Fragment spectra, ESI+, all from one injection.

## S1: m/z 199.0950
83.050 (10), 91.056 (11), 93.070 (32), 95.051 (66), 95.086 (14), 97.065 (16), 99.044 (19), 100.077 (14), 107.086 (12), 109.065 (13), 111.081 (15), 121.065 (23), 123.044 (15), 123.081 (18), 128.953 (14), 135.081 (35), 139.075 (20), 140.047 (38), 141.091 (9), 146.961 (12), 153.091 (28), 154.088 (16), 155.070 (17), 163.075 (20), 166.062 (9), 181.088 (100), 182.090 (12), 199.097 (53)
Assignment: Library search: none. No formula scored well. Neutral losses: 2 H2O to 163.075. Fragments with one fitting formula: 135.081 C9H11O+, 123.044 C7H7O2+, 121.065 C8H9O+, 111.081 C7H11O+, 109.065 C7H9O+, 107.086 C8H11+, 99.044 C5H7O2+, 97.065 C6H9O+, 95.086 C7H11+, 93.070 C7H9+. Retention 1.2 min.

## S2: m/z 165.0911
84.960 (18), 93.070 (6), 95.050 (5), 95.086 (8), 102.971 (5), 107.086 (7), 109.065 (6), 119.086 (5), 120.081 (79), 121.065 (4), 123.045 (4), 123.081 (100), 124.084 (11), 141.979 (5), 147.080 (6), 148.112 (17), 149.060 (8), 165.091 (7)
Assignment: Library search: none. No formula scored well. Fragments with one fitting formula: 120.081 C8H10N+, 119.086 C9H11+, 109.065 C7H9O+, 107.086 C8H11+, 95.086 C7H11+, 93.070 C7H9+. Retention 1.2 min.

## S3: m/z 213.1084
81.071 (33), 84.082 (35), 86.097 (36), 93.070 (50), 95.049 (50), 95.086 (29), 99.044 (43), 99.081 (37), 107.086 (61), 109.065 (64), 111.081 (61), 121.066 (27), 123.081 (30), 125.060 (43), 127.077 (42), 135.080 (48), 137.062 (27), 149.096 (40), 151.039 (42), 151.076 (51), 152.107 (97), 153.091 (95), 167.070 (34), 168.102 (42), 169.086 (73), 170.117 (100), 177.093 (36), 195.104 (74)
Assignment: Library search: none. No formula scored well. Fragments with one fitting formula: 99.081 C6H11O+. Retention 1.2 min.

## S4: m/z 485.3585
84.081 (5, C5H10N+ tetrahydropyridinium (piperidine type)), 102.092 (100, C5H12NO+), 103.095 (7), 123.118 (8), 128.107 (5, C7H14NO+), 140.068 (9), 184.169 (16, C11H22NO+ from *C1CC(C)(C)N(CCO)C(C)(C)C1), 302.196 (13, C15H28NO5+ from *OC(=O)CCC(=O)OC1CC(C)(C)N(CCO)C(C)(C)C1), 485.358 (91, C26H49N2O6+ (precursor))
Assignment: [M+H]+ of C26H48N2O6, probably CC1(C)CC(OC(=O)CCC(=O)OC2CC(C)(C)N(CCO)C(C)(C)C2)CC(C)(C)N1CCO. Retention 1.3 min.
Possible structures for C26H48N2O6 [M+H]+ (probability): CC1(C)CC(OC(=O)CCC(=O)OC2CC(C)(C)N(CCO)C(C)(C)C2)CC(C)(C)N1CCO: 0.72 | CCON1C(C)(C)CC(OC(=O)CCC(=O)OC2CC(C)(C)N(OCC)C(C)(C)C2)CC1(C)C: 0.04 | none of these: 0.24

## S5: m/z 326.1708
84.046 (6), 84.082 (6), 86.098 (6), 89.061 (7), 95.061 (22, C5H7N2+), 102.056 (5), 110.072 (52, C5H8N3+), 120.081 (9, C8H10N+), 122.072 (8, C6H8N3+), 124.089 (36), 129.102 (14, C6H13N2O+ (C9H11NO4 lost)), 133.088 (5), 138.103 (28, C7H12N3+ (C8H12O5 lost)), 140.072 (5, C7H10NO2+ (C8H14N2O3 lost)), 156.077 (100, C6H10N3O2+ (C9H14O3 lost)), 157.082 (9), 168.077 (7, C7H10N3O2+ (C8H14O3 lost)), 213.127 (6), 236.175 (11, C13H22N3O+ (C2H2O4 lost)), 249.090 (8), 267.129 (5), 280.171 (5), 326.169 (17, C15H24N3O5+ (precursor))
Assignment: C15H24N3O5+; most likely C15H23N3O5 as [M+H]+. No structure assigned. Class: Carboxylic acids and derivatives. Retention 1.3 min.
Possible structures for C15H23N3O5 [M+H]+ (probability): O=C(O)CCCCCCCC(=O)NC(Cc1cnc[nH]1)C(=O)O (in silico): 0.13 | none of these: 0.87

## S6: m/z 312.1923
84.082 (4), 85.029 (2, C4H5O2+), 89.060 (6), 91.056 (12), 95.062 (6), 101.061 (3), 103.040 (4), 110.072 (29, C5H8N3+), 114.093 (4), 116.072 (4), 129.104 (4), 149.025 (5), 151.039 (24, C8H7O3+ (C7H19N3O lost)), 156.077 (8, C6H10N3O2+ (C9H16O2 lost)), 169.136 (6), 193.066 (6), 197.131 (4), 215.142 (5), 221.168 (7), 248.180 (5), 249.123 (6, C13H17N2O3+ (C2H9NO lost)), 251.179 (4), 253.097 (3), 266.159 (3), 266.186 (51, C14H24N3O2+ (CH2O2 lost)), 267.191 (9), 312.191 (100, C15H26N3O4+ (precursor))
Assignment: C15H26N3O4+; most likely C15H25N3O4 as [M+H]+. No structure assigned. This scan alone may not settle the call. Retention 1.3 min.
Possible structures for C15H25N3O4 [M+H]+ (probability): CCCCCC1OC(O)CC1n1cnc(CC(N)C(=O)O)c1: 0.07 | O=C(CCCCCCCCO)NC(Cc1cnc[nH]1)C(=O)O (in silico): 0.05 | none of these: 0.88

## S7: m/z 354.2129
84.046 (9), 84.082 (4, C5H10N+), 86.098 (4), 107.062 (5), 110.072 (39, C5H8N3+), 116.072 (10), 120.082 (8), 129.103 (4, C6H13N2O+), 136.077 (4), 138.129 (10), 139.112 (17, C9H15O+), 140.070 (10), 156.077 (84, C6H10N3O2+ (C10H18N2O2 lost)), 156.140 (12), 161.094 (10, C9H11N3+•), 166.088 (5), 181.135 (4), 221.165 (85, C13H21N2O+ (C3H7N3O3 lost)), 222.168 (22), 248.180 (20), 294.149 (5), 294.180 (45, C15H24N3O3+ (CH4N2O lost)), 295.123 (4), 295.188 (5), 308.209 (9, C15H26N5O2+ (CH2O2 lost)), 311.213 (8), 337.191 (12), 354.213 (100, C16H28N5O4+ (precursor))
Assignment: Ion formula probably C16H28N5O4+. Retention 1.3 min.

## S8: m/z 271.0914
139.048 (15, C4H8N2NaO2+ (C5H8O4 lost)), 139.087 (35, C7H11N2O+ (C2H5NaO5 lost)), 142.050 (6, C6H8NO3+ (C3H8NNaO3 lost)), 155.031 (8, C5H8NaO4+ (C4H8N2O2 lost)), 172.060 (5, C7H10NO4+ (C2H6NNaO2 lost)), 183.076 (35, C8H11N2O3+ (CH5NaO3 lost)), 227.179 (6), 229.082 (100, C9H13N2O5+ (H3NaO lost)), 230.085 (12), 271.095 (25)
Assignment: Tentatively Tetrahydrouridine, O=C1NC(O)CCN1C1OC(CO)C(O)C1O (C9H16N2O6, [M+Na]+). This scan alone may not settle the call. Retention 1.3 min.
Possible structures for C9H16N2O6 [M+Na]+ (probability): Tetrahydrouridine, O=C1NC(O)CCN1C1OC(CO)C(O)C1O: 0.57 | none of these: 0.43

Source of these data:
Source given for the study: Homo sapiens
Instrument: Q Exactive
Preparation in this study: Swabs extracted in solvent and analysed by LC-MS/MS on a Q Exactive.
Area: driver
Material: car surface swab
Dataset: MS Group 3 through 3
Tags: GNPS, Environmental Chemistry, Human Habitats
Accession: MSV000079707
